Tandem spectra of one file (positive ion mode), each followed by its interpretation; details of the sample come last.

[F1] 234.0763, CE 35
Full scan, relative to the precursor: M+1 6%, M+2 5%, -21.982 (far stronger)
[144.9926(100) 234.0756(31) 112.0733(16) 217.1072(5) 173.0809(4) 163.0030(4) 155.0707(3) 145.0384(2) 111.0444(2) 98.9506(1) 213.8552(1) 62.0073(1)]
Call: Tentatively C[N+](C)(CCO)CCCS(=O)(=O)[O-] (C7H17NO4S, [M+Na]+). Likely class: Organic sulfonic acids and derivatives. Elutes at 676 s.
Fragment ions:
- 112.0733 = C4H11NNaO+
- 144.9926 = C3H6NaO3S+ loss of C4H11NO
- 234.0756 = C7H17NNaO4S+ (precursor)
Chance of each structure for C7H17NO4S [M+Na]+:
- C[N+](C)(CCO)CCCS(=O)(=O)[O-] (0.59)
- other (0.41)

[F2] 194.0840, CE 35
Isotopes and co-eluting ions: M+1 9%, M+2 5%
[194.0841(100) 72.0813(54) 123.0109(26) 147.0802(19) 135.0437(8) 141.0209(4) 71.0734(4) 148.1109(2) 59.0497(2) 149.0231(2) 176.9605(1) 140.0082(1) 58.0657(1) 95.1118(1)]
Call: Tentative composition C7H16NO3S+. Elutes at 679 s.
Fragment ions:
- 72.0813 = C4H10N+
- 123.0109 = C3H7O3S+ loss of C4H9N
- 194.0841 = C7H16NO3S+ (precursor)

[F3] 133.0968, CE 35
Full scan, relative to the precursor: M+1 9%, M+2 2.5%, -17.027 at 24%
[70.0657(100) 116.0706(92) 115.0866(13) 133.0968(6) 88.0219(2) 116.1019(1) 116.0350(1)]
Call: Likely Ornithine, NCCCC(N)C(=O)O (C5H12N2O2, [M+H]+). Likely class: Carboxylic acids and derivatives. Elutes at 682 s.
Fragment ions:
- 70.0657 = C4H8N+ loss of CH5NO2
- 115.0866 = C5H11N2O+ loss of H2O
- 116.0706 = C5H10NO2+ loss of NH3
- 133.0968 = C5H13N2O2+ (precursor)
Chance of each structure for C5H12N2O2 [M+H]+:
- Ornithine, NCCCC(N)C(=O)O (0.83)
- other (0.17)

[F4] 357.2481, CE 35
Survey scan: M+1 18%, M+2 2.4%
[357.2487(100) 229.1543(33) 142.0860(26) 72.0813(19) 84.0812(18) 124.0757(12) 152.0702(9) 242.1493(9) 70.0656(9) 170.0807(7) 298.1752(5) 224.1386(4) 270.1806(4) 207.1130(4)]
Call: Tentative composition C17H33N4O4+. This spectrum alone may not be enough to confirm it. Elutes at 686 s.
Fragment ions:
- 70.0656 = C4H8N+
- 72.0813 = C4H10N+
- 84.0812 = C5H10N+
- 124.0757 = C7H10NO+
- 142.0860 = C7H12NO2+
- 152.0702 = C8H10NO2+
- 170.0807 = C8H12NO3+
- 224.1386 = C11H18N3O2+
- 229.1543 = C11H21N2O3+
- 242.1493 = C11H20N3O3+
- 270.1806 = C13H24N3O3+ loss of C4H9NO
- 298.1752 = C14H24N3O4+ loss of C3H9N
- 357.2487 = C17H33N4O4+ (precursor)

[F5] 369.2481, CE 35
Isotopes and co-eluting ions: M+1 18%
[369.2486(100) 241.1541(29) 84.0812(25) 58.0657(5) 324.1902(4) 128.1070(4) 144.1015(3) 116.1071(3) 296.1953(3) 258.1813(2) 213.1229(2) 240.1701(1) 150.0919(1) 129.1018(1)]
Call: Tentative composition C18H33N4O4+. Elutes at 686 s.
Fragment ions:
- 58.0657 = C3H8N+
- 84.0812 = C5H10N+
- 116.1071 = C6H14NO+
- 128.1070 = C7H14NO+
- 129.1018 = C6H13N2O+
- 144.1015 = C7H14NO2+
- 150.0919 = C9H12NO+
- 213.1229 = C10H17N2O3+
- 240.1701 = C12H22N3O2+
- 241.1541 = C12H21N2O3+
- 258.1813 = C12H24N3O3+
- 369.2486 = C18H33N4O4+ (precursor)

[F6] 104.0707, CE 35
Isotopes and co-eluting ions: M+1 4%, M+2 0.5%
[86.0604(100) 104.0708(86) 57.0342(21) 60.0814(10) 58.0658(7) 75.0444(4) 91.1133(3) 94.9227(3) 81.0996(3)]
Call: Tentatively 3-aminoisobutanoic acid, CC(CN)C(=O)O (C4H9NO2, [M+H]+). Elutes at 693 s.
Fragment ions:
- 57.0342 = C3H5O+ loss of CH5NO
- 58.0658 = C3H8N+ loss of CH2O2
- 60.0814 = C3H10N+ loss of CO2
- 86.0604 = C4H8NO+ loss of H2O
- 104.0708 = C4H10NO2+ (precursor)
Chance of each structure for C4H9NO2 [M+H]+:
- 3-aminoisobutanoic acid, CC(CN)C(=O)O (0.62)
- other (0.38)

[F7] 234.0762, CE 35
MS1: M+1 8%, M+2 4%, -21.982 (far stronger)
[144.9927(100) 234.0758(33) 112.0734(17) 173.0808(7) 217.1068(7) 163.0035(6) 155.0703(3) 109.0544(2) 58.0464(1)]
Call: Tentatively C[N+](C)(CCO)CCCS(=O)(=O)[O-] (C7H17NO4S, [M+Na]+). Likely class: Organic sulfonic acids and derivatives. Elutes at 700 s.
Fragment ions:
- 112.0734 = C4H11NNaO+
- 144.9927 = C3H6NaO3S+ loss of C4H11NO
- 163.0035 = C3H8NaO4S+ loss of C4H9N
- 234.0758 = C7H17NNaO4S+ (precursor)
Chance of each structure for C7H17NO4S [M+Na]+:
- C[N+](C)(CCO)CCCS(=O)(=O)[O-] (0.59)
- other (0.41)

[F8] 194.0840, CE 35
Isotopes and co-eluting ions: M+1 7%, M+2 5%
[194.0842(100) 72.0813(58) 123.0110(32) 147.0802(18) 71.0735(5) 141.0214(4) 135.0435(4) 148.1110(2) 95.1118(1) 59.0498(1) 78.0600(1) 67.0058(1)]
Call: Tentative composition C7H16NO3S+. Elutes at 703 s.
Fragment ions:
- 72.0813 = C4H10N+
- 123.0110 = C3H7O3S+ loss of C4H9N
- 194.0842 = C7H16NO3S+ (precursor)

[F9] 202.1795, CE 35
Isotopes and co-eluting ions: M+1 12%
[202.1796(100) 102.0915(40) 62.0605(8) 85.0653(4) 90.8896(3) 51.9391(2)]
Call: Likely 4-Hydroxy-1-(2-hydroxyethyl)-2,2,6,6-tetramethylpiperidine, CC1(C)CC(O)CC(C)(C)N1CCO (C11H23NO2, [M+H]+). Likely class: Piperidines. Elutes at 704 s.
Fragment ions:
- 62.0605 = C2H8NO+
- 85.0653 = C5H9O+
- 102.0915 = C5H12NO+
- 202.1796 = C11H24NO2+ (precursor)
Chance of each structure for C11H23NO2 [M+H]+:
- 4-Hydroxy-1-(2-hydroxyethyl)-2,2,6,6-tetramethylpiperidine, CC1(C)CC(O)CC(C)(C)N1CCO (0.78)
- 1-(2-hydroxyethyl)-2,2,5,6-tetramethylpiperidin-4-ol, CC1C(O)CC(C)(C)N(CCO)C1C (0.04)
- 1-(2-hydroxyethyl)-2,2,5,5-tetramethylpiperidin-4-ol, CC1(C)CN(CCO)C(C)(C)CC1O (0.04)
- other (0.14)

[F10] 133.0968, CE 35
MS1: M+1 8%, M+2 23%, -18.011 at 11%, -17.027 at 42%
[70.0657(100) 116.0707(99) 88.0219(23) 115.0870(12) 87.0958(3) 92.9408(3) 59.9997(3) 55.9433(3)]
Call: Likely Ornithine, NCCCC(N)C(=O)O (C5H12N2O2, [M+H]+). Elutes at 706 s.
Fragment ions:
- 70.0657 = C4H8N+ loss of CH5NO2
- 115.0870 = C5H11N2O+ loss of H2O
- 116.0707 = C5H10NO2+ loss of NH3
Chance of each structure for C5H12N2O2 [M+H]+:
- Ornithine, NCCCC(N)C(=O)O (0.81)
- other (0.19)

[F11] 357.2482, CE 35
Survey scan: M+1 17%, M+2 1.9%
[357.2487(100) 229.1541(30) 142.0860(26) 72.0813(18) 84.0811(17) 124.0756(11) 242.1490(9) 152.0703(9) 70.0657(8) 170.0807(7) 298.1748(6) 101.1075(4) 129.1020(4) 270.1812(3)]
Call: Tentative composition C17H33N4O4+. This spectrum alone may not be enough to confirm it. Elutes at 710 s.
Fragment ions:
- 70.0657 = C4H8N+
- 72.0813 = C4H10N+
- 84.0811 = C5H10N+
- 101.1075 = C5H13N2+
- 124.0756 = C7H10NO+
- 129.1020 = C6H13N2O+
- 142.0860 = C7H12NO2+
- 152.0703 = C8H10NO2+
- 170.0807 = C8H12NO3+
- 229.1541 = C11H21N2O3+
- 242.1490 = C11H20N3O3+
- 270.1812 = C13H24N3O3+ loss of C4H9NO
- 357.2487 = C17H33N4O4+ (precursor)

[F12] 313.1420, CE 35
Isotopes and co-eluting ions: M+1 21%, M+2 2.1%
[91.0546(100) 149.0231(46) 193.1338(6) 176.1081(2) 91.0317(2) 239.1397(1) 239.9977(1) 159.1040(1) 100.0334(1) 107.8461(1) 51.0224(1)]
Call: [M+H]+ of C19H20O4; probably Benzyl butyl phthalate, CCCCOC(=O)c1ccccc1C(=O)OCc1ccccc1 or a near isomer. Likely class: Benzene and substituted derivatives. Elutes at 714 s.
Fragment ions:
- 91.0546 = C7H7+
- 149.0231 = C8H5O3+
Chance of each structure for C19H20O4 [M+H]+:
- Benzyl butyl phthalate, CCCCOC(=O)c1ccccc1C(=O)OCc1ccccc1 (0.86)
- other (0.14)

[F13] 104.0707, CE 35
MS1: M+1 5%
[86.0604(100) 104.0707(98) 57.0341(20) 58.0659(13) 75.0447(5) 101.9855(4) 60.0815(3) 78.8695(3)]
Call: Tentatively 3-aminoisobutanoic acid, CC(CN)C(=O)O (C4H9NO2, [M+H]+). Elutes at 717 s.
Fragment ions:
- 57.0341 = C3H5O+ loss of CH5NO
- 58.0659 = C3H8N+ loss of CH2O2
- 75.0447 = C3H7O2+ loss of CH3N
- 86.0604 = C4H8NO+ loss of H2O
- 104.0707 = C4H10NO2+ (precursor)
Chance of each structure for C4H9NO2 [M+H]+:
- 3-aminoisobutanoic acid, CC(CN)C(=O)O (0.62)
- other (0.38)

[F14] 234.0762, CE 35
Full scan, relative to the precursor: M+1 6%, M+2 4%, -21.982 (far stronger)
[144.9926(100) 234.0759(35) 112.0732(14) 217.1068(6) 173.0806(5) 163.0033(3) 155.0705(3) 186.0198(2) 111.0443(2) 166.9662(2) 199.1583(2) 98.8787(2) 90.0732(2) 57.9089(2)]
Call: Tentatively C[N+](C)(CCO)CCCS(=O)(=O)[O-] (C7H17NO4S, [M+Na]+). Likely class: Organic sulfonic acids and derivatives. Elutes at 724 s.
Fragment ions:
- 112.0732 = C4H11NNaO+
- 144.9926 = C3H6NaO3S+ loss of C4H11NO
- 234.0759 = C7H17NNaO4S+ (precursor)
Chance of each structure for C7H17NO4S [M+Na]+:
- C[N+](C)(CCO)CCCS(=O)(=O)[O-] (0.58)
- other (0.42)

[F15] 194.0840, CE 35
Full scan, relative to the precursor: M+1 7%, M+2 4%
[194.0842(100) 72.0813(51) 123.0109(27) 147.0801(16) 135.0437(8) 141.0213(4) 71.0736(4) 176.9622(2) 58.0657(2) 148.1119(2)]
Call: Tentative composition C7H16NO3S+. Elutes at 727 s.
Fragment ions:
- 58.0657 = C3H8N+
- 72.0813 = C4H10N+
- 123.0109 = C3H7O3S+ loss of C4H9N
- 194.0842 = C7H16NO3S+ (precursor)

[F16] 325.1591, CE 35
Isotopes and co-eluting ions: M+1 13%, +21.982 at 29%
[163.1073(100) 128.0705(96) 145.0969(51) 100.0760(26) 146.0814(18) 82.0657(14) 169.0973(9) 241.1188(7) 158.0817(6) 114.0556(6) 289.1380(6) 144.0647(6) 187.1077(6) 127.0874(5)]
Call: [M+H]+ of C12H24N2O8; probably 5-(beta-galactosyloxy)-lysine, NCC(CCC(N)C(=O)O)OC1OC(CO)C(O)C(O)C1O or a near isomer. Elutes at 727 s.
Fragment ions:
- 82.0657 = C5H8N+
- 100.0760 = C5H10NO+
- 114.0556 = C5H8NO2+
- 127.0874 = C6H11N2O+
- 128.0705 = C6H10NO2+
- 144.0647 = C6H10NO3+
- 145.0969 = C6H13N2O2+
- 146.0814 = C6H12NO3+
- 158.0817 = C7H12NO3+
- 163.1073 = C6H15N2O3+
- 169.0973 = C8H13N2O2+
- 187.1077 = C8H15N2O3+
- 241.1188 = C11H17N2O4+ loss of CH8O4
Chance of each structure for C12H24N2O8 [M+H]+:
- 5-(beta-galactosyloxy)-lysine, NCC(CCC(N)C(=O)O)OC1OC(CO)C(O)C(O)C1O (0.72)
- Galactosylhydroxylysine, NCCCCC(C(=O)O)N(O)C1OC(CO)C(O)C(O)C1O (0.04)
- other (0.24)

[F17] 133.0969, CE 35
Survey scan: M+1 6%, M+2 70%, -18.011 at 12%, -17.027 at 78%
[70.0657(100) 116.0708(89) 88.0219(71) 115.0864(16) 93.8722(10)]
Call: Likely Ornithine, NCCCC(N)C(=O)O (C5H12N2O2, [M+H]+). Likely class: Carboxylic acids and derivatives. Elutes at 731 s.
Fragment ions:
- 70.0657 = C4H8N+ loss of CH5NO2
- 115.0864 = C5H11N2O+ loss of H2O
- 116.0708 = C5H10NO2+ loss of NH3
Chance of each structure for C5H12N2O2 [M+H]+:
- Ornithine, NCCCC(N)C(=O)O (0.80)
- other (0.20)

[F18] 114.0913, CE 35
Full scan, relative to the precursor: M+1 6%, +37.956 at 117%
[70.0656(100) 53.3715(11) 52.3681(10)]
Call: Ion formula C6H12NO+; adduct and structure open. This scan alone may not settle the call. Elutes at 731 s.
Fragment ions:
- 70.0656 = C4H8N+ loss of C2H4O
Chance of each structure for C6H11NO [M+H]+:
- 2,4,5-trimethyl-2,5-dihydro-1,3-oxazole, CC1=NC(C)OC1C (0.21)
- other (0.79)

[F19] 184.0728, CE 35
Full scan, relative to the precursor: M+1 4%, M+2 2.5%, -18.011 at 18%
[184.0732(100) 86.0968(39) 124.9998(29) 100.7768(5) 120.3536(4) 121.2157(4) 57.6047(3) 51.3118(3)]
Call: Ion formula C5H15NO4P+; adduct and structure open. Elutes at 734 s.
Fragment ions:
- 86.0968 = C5H12N+ loss of H3PO4
- 124.9998 = C2H6O4P+ loss of C3H9N
- 184.0732 = C5H15NO4P+ (precursor)

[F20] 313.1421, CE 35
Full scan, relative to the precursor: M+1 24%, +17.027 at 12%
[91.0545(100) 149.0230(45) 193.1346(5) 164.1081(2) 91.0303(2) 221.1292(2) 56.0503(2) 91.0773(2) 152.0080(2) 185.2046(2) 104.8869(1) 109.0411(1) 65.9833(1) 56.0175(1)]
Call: [M+H]+ of C19H20O4; probably Benzyl butyl phthalate, CCCCOC(=O)c1ccccc1C(=O)OCc1ccccc1 or a near isomer. Elutes at 738 s.
Fragment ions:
- 91.0545 = C7H7+
- 149.0230 = C8H5O3+
Chance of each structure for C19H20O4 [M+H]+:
- Benzyl butyl phthalate, CCCCOC(=O)c1ccccc1C(=O)OCc1ccccc1 (0.86)
- other (0.14)

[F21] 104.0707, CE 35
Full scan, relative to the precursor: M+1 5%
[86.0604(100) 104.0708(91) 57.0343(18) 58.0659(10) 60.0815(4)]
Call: Tentatively 3-aminoisobutanoic acid, CC(CN)C(=O)O (C4H9NO2, [M+H]+). Elutes at 741 s.
Fragment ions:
- 57.0343 = C3H5O+ loss of CH5NO
- 58.0659 = C3H8N+ loss of CH2O2
- 60.0815 = C3H10N+ loss of CO2
- 86.0604 = C4H8NO+ loss of H2O
- 104.0708 = C4H10NO2+ (precursor)
Chance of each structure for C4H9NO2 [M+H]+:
- 3-aminoisobutanoic acid, CC(CN)C(=O)O (0.62)
- other (0.38)

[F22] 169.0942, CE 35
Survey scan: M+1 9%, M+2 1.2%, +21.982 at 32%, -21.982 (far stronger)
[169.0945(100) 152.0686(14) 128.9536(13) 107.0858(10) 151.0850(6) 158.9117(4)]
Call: Ion formula C6H14N2NaO2+; adduct and structure open. This scan alone may not settle the call. Elutes at 744 s.

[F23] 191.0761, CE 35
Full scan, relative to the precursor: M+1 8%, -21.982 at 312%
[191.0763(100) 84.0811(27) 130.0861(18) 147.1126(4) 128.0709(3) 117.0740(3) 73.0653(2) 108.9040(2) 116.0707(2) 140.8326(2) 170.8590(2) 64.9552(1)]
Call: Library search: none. No confident formula. Small ions: 73.0653 C4H9O+. Elutes at 745 s.

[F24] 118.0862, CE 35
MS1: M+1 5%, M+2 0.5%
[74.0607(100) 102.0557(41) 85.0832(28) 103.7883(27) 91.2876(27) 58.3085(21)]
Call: Ion formula C5H12NO2+; adduct and structure open. Elutes at 748 s.
Fragment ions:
- 74.0607 = C3H8NO+ loss of C2H4O
- 102.0557 = C4H8NO2+ loss of CH4

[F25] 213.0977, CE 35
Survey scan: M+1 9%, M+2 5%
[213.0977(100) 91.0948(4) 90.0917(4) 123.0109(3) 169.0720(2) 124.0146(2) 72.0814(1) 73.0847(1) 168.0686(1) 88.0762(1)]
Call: Ion formula C7H18NO4S+; adduct and structure open. Likely class: Organic sulfonic acids and derivatives. What was isolated is the M+1 isotope of that ion. Elutes at 748 s.

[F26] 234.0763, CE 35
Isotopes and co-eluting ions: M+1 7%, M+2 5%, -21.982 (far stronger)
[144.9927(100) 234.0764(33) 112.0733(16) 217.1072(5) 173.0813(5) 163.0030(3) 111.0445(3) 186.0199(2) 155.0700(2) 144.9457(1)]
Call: Tentatively C[N+](C)(CCO)CCCS(=O)(=O)[O-] (C7H17NO4S, [M+Na]+). Likely class: Organic sulfonic acids and derivatives. Elutes at 751 s.
Fragment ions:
- 112.0733 = C4H11NNaO+
- 144.9927 = C3H6NaO3S+ loss of C4H11NO
- 234.0764 = C7H17NNaO4S+ (precursor)
Chance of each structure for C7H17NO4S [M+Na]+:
- C[N+](C)(CCO)CCCS(=O)(=O)[O-] (0.59)
- other (0.41)

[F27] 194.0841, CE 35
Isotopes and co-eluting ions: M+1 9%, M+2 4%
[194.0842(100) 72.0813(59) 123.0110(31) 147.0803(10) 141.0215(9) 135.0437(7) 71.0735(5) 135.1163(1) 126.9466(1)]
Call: Tentative composition C7H16NO3S+. Elutes at 751 s.
Fragment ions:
- 72.0813 = C4H10N+
- 123.0110 = C3H7O3S+ loss of C4H9N
- 194.0842 = C7H16NO3S+ (precursor)

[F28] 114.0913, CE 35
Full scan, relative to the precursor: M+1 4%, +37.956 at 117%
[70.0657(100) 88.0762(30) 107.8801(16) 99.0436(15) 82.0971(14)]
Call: Tentative composition C6H12NO+. Elutes at 754 s.
Fragment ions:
- 70.0657 = C4H8N+ loss of C2H4O
- 88.0762 = C4H10NO+ loss of C2H2
Chance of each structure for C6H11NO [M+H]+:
- 2,4,5-trimethyl-2,5-dihydro-1,3-oxazole, CC1=NC(C)OC1C (0.26)
- other (0.74)

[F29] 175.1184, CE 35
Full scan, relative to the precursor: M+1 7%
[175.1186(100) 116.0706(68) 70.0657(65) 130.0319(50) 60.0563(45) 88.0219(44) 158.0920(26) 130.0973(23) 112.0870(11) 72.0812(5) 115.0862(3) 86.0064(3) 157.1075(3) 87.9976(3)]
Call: Tentatively Arginine, NC(N)=NCCCC(N)C(=O)O (C6H14N4O2, [M+H]+). Likely class: Carboxylic acids and derivatives. Elutes at 757 s.
Fragment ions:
- 70.0657 = C4H8N+
- 72.0812 = C4H10N+
- 112.0870 = C5H10N3+ loss of CH5NO2
- 115.0862 = C5H11N2O+ loss of CH4N2O
- 116.0706 = C5H10NO2+ loss of CH5N3
- 130.0973 = C5H12N3O+ loss of CH3NO
- 158.0920 = C6H12N3O2+ loss of NH3
- 175.1186 = C6H15N4O2+ (precursor)
Chance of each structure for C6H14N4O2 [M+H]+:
- Arginine, NC(N)=NCCCC(N)C(=O)O (0.69)
- other (0.31)

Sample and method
Organism or sample type: Mus musculus
Instrument: Thermo Q Exactive Orbitrap
Preparation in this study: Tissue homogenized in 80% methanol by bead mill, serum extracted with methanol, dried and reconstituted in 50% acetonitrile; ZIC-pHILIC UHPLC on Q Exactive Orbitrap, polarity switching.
Health: diabetic pregnancy (hyperglycemic)
Material: fetal heart
Genotype: Akita diabetic dam
Time: embryonic day 12
Treatment: 13C-glucose infusion of dam for 3 hours
Data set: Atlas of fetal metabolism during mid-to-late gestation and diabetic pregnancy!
